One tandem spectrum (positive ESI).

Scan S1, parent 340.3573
57.0702:30[C4H9+] 71.0856:17[C5H11+] 83.0856:17[C6H11+] 88.0758:50[C4H10NO+] 102.0914:37[C5H12NO+] 201.1149:38 202.1228:41 240.1019:19 323.1390:40 340.3573:999[C22H46NO+ (precursor)]
What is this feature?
Tentatively Docosanamide, CCCCCCCCCCCCCCCCCCCCCC(N)=O or a related isomer (C22H45NO, [M+H]+). (p = 0.51). Retention 9.8 min.
Candidates for C22H45NO [M+H]+, with the chance of each: 0.40 Docosanamide, CCCCCCCCCCCCCCCCCCCCCC(N)=O | 0.60 none of these

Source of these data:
Species: Alternaria
Acquired on: Q Exactive
Preparation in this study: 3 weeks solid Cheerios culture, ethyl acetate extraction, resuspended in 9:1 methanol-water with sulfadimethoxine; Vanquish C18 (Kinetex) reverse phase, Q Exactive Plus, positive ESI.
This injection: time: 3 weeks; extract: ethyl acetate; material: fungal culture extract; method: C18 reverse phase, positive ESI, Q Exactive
Study: Chemical and Genetic Fungal Diversity
Accession: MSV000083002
